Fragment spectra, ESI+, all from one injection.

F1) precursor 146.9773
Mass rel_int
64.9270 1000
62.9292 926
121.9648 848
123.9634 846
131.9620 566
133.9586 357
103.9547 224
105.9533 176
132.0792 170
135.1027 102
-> Likely inorganic or metal-containing ion. (p = 0.80). tR 730 s.

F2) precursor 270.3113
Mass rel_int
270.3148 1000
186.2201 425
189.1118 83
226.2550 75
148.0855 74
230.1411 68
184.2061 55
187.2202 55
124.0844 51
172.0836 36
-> Tentative composition C18H40N+. (p = 0.73). tR 731 s.
Peak assignments: 184.2061 C12H26N+; 186.2201 C12H28N+; 270.3148 C18H40N+ precursor

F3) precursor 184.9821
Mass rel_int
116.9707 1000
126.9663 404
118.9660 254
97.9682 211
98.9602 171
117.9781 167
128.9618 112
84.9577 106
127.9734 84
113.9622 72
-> Likely inorganic or metal-containing ion. (p = 0.80). tR 733 s.

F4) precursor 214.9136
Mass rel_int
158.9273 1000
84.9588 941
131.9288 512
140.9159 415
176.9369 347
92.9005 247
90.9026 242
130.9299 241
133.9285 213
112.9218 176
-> Likely inorganic or metal-containing ion. (p = 0.80). tR 735 s.

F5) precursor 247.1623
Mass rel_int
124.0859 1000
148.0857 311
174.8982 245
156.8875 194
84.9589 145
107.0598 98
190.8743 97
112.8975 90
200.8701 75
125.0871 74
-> Tentative composition C11H23N2O4+. This scan alone may not settle the call. (p = 0.56). tR 737 s.
Peak assignments: 107.0598 C6H7N2+

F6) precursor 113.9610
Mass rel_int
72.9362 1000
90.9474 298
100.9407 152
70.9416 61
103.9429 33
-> Likely inorganic or metal-containing ion. (p = 0.80). tR 738 s.

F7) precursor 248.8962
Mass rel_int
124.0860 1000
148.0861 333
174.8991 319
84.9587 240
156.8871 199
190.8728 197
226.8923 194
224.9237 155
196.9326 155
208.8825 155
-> Likely inorganic or metal-containing ion. (p = 0.80). tR 738 s.

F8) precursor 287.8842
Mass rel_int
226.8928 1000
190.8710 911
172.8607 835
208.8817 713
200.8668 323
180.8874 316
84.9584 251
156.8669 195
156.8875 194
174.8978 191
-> Likely inorganic or metal-containing ion. (p = 0.80). tR 740 s.

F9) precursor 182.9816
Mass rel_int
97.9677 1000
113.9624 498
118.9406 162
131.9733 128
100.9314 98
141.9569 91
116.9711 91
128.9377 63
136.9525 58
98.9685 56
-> Likely inorganic or metal-containing ion. (p = 0.80). tR 740 s.

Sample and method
Organism or sample type: Mus musculus
Mass spectrometer: maXis
Study design: Tyrosine hydroxylase (TH)-expressing gut-associated neurons in mice were chemogenetically activated with an excitatory DREADD and C21, compared with control virus mice. Fecal samples were collected before and during treatment, and cecal contents at the end, for untargeted metabolomics.
Material: feces
Treatment: activating DREADD virus with C21
Time: day 5 of C21
Genotype: TH-Cre
Repository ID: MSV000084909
